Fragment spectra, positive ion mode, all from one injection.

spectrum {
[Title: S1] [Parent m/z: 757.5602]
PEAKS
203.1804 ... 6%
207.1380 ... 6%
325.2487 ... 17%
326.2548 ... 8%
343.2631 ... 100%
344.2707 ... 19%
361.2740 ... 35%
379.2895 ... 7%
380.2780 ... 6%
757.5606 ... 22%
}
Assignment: Ion formula C46H77O8+; adduct and structure open. Retention 6.2 min.

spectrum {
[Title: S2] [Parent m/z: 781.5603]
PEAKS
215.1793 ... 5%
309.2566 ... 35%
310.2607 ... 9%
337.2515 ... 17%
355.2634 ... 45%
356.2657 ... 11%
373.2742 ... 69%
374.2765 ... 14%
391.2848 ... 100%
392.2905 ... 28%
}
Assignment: Ion formula probably C48H77O8+. Another ion of the same compound would help confirm this. Retention 6.2 min.

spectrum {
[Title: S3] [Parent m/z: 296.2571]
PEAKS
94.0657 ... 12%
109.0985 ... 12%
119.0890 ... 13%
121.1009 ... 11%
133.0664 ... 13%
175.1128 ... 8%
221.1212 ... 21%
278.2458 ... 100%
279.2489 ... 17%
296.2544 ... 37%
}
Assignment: Ion formula probably C18H34NO2+. Estimated probability 0.83. Retention 6.3 min.
Assigned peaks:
  296.2544 = C18H34NO2+ (precursor)
  278.2458 = C18H32NO+ loss of H2O
  121.1009 = C9H13+
  94.0657 = C6H8N+

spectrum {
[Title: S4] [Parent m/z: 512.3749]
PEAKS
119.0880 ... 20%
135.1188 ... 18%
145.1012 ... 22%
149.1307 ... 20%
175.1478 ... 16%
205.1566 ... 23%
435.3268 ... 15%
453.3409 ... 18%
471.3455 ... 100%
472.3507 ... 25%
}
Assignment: No confident match or formula. Retention 6.3 min.

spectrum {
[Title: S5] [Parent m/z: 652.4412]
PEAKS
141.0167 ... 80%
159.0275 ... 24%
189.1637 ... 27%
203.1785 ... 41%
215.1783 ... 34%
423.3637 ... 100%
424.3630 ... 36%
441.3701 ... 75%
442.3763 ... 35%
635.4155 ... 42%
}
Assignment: C36H62NO9+; most likely C36H58O9 as [M+NH4]+. No structure assigned. Retention 6.4 min.

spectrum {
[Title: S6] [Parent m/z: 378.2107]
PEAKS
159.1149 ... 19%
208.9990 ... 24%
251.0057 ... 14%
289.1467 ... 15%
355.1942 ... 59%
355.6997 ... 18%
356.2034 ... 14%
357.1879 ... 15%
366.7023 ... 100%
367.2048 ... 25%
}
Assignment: No confident match or formula. Retention 6.4 min.

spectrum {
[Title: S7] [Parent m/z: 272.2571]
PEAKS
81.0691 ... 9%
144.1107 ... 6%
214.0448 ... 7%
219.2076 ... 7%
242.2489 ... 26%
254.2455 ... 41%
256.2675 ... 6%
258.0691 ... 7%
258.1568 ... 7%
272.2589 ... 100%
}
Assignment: Mass differences fit H2O to 254.2455. Retention 6.5 min.

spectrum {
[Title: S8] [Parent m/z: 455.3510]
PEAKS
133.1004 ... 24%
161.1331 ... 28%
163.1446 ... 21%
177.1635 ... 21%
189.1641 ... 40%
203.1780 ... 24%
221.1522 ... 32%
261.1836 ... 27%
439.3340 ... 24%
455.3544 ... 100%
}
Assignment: Fragments with one fitting formula: 133.1004 C10H13+. Retention 6.5 min.

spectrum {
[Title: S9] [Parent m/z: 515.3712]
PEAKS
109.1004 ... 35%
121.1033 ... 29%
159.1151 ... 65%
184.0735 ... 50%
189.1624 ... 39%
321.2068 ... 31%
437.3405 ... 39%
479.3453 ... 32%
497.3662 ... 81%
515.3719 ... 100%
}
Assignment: Fragments with one fitting formula: 109.1004 C8H13+. Retention 6.6 min.

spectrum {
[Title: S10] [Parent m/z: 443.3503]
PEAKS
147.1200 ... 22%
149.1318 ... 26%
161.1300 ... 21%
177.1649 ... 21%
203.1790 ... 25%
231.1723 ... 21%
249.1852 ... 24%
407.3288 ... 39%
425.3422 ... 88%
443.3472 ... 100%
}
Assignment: Mass differences fit 2 H2O to 407.3288. Fragments with one fitting formula: 149.1318 C11H17+. Retention 6.6 min.

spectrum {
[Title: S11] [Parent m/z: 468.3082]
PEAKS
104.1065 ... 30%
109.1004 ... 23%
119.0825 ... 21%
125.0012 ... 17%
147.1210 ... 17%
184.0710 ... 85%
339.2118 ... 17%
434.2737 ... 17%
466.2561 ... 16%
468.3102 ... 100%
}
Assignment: Fragments with one fitting formula: 109.1004 C8H13+, 104.1065 C5H14NO+. Retention 6.7 min.

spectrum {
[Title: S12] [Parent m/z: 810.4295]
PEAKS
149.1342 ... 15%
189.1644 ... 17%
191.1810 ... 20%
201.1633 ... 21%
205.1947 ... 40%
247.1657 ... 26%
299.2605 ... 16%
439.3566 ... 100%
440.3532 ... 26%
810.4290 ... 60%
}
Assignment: No confident match or formula. Retention 6.9 min.

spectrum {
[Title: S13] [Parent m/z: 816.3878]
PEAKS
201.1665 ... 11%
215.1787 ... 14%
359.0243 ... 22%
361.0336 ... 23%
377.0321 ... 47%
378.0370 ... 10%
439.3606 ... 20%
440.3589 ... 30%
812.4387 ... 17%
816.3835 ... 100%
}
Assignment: Not annotated. Retention 6.9 min.

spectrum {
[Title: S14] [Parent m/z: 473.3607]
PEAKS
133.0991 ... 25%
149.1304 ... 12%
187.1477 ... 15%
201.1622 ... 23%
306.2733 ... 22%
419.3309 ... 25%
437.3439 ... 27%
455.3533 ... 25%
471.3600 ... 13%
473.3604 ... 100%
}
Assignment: Ion formula probably C30H49O4+. Retention 7.0 min.

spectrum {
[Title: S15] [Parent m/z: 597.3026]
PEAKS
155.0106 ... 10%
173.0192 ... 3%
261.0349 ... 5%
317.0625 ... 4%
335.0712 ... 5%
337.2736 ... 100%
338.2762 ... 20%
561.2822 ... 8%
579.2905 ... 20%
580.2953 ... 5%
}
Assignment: Ion formula C27H50O12P+; adduct and structure open. Retention 7.1 min.

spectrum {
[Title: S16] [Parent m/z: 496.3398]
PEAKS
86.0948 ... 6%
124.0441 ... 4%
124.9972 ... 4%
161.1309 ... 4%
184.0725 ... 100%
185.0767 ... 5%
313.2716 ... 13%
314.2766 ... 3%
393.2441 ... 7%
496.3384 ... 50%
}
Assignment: Ion formula C24H51NO7P+; adduct and structure open. Likely class: Glycerophospholipids. A better scan would help confirm this. Estimated probability 0.92. Retention 7.4 min.
Assigned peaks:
  496.3384 = C24H51NO7P+ (precursor)
  313.2716 = C19H37O3+
  184.0725 = C5H15NO4P+
  161.1309 = C12H17+

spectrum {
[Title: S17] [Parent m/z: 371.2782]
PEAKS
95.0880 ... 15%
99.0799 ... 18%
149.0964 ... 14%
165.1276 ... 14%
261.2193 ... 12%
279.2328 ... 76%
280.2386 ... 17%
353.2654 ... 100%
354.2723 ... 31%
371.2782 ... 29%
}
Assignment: Ion formula C21H39O5+; adduct and structure open. Retention 7.5 min.

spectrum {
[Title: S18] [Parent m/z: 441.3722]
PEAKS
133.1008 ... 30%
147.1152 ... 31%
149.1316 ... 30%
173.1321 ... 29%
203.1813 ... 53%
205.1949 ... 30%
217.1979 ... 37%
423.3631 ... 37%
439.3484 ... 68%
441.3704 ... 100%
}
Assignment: Ion formula C30H49O2+; adduct and structure open. Retention 7.5 min.

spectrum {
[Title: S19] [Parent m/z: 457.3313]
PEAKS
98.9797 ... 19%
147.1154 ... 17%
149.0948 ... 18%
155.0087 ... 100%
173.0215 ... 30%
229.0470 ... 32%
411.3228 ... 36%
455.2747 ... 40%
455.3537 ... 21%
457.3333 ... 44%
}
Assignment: Ion formula probably C29H45O4+. A better scan would help confirm this. Some main peaks are unassigned, so the spectrum may be mixed. Retention 7.6 min.

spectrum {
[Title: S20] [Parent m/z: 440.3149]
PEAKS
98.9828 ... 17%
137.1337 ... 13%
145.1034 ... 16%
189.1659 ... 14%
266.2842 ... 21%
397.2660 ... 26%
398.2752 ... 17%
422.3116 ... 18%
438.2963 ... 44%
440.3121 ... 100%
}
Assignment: Ion formula probably C28H42NO3+. Retention 7.7 min.

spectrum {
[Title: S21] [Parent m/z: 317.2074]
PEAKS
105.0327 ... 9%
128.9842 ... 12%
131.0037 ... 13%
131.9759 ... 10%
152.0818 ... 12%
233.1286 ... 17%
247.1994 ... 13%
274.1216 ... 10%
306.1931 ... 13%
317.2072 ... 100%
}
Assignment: Ion formula probably C18H30NaO3+. Another ion of the same compound would help confirm this. Retention 7.8 min.

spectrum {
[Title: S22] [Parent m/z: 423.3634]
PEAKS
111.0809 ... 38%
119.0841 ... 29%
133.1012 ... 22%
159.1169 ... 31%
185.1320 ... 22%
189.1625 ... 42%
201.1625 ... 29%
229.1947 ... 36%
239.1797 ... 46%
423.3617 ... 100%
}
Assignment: Unknown. Retention 8.0 min.

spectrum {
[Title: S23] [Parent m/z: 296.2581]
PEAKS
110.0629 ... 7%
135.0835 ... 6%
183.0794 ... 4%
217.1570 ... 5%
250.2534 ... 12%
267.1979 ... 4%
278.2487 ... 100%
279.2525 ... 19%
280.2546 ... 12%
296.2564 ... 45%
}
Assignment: Ion formula C18H34NO2+; adduct and structure open. A better scan would help confirm this. Retention 8.1 min.

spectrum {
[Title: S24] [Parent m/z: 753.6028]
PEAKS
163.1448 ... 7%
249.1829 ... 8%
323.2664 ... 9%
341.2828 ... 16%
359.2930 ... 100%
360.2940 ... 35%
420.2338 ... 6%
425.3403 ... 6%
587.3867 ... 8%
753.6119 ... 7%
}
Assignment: Ion formula probably C48H81O6+. Estimated probability 0.83. Retention 8.1 min.
Assigned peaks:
  425.3403 = C29H45O2+
  359.2930 = C24H39O2+
  341.2828 = C24H37O+
  249.1829 = C16H25O2+

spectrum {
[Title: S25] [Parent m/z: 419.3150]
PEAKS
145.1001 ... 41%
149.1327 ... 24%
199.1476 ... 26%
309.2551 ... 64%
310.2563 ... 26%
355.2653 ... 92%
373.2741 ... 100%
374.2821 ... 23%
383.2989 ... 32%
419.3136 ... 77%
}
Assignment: Ion formula C26H43O4+; adduct and structure open. Retention 8.1 min.

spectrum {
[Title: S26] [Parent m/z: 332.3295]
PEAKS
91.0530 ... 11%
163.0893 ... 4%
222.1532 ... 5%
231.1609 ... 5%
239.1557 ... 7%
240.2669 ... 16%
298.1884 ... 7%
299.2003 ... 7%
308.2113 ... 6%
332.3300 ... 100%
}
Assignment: Ion formula probably C23H42N+. A better scan would help confirm this. Retention 8.3 min.

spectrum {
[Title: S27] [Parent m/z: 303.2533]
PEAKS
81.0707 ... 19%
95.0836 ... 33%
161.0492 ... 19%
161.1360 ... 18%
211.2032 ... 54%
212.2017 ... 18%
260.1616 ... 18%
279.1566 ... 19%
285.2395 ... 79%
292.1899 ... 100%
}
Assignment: Unknown. Retention 8.4 min.

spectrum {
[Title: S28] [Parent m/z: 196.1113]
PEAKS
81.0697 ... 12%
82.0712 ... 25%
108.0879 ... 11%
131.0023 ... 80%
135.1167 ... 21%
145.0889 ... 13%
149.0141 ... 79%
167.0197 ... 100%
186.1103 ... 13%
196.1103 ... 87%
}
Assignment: Ion formula probably C14H14N+. Possibly formed in the source. Some main peaks are unassigned, so the spectrum may be mixed. Retention 8.4 min.

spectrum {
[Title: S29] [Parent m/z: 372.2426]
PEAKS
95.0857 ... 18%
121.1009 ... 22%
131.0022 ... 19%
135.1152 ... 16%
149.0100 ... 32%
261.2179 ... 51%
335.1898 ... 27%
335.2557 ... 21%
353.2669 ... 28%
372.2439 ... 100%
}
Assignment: Fragments with one fitting formula: 121.1009 C9H13+. Retention 8.4 min.

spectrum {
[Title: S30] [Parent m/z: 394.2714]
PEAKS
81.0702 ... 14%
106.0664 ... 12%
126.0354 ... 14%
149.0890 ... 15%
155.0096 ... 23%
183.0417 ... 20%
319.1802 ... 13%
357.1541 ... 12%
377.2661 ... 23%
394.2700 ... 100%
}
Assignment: Ion formula probably C24H37NNaO2+. Another ion of the same compound would help confirm this. Retention 8.5 min.

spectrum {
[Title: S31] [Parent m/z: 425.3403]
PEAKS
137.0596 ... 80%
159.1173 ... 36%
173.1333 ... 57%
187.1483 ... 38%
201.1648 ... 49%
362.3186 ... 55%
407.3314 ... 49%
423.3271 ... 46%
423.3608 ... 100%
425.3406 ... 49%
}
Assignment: Ion formula probably C29H45O2+. Retention 8.7 min.

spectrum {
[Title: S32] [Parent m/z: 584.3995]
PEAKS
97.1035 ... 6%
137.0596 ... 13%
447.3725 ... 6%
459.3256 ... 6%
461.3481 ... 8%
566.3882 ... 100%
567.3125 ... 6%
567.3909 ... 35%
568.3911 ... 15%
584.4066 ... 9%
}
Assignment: Mass differences fit H2O to 566.3882. Fragments with one fitting formula: 137.0596 C8H9O2+. Retention 8.7 min.

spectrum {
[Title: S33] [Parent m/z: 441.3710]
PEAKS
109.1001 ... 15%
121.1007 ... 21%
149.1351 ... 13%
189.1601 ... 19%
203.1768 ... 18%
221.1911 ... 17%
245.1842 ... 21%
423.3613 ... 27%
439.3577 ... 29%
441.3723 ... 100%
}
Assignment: Ion formula probably C30H49O2+. Retention 8.7 min.

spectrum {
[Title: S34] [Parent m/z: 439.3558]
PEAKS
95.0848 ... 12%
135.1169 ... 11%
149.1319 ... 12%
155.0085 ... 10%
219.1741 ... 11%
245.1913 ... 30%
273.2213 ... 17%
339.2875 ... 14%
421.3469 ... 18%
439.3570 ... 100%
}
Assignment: Ion formula probably C30H47O2+. Another ion of the same compound would help confirm this. Retention 8.7 min.

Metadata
Sample origin: Mus musculus
Mass spectrometer: maXis
Sample metadata: health: autism spectrum disorder model
Data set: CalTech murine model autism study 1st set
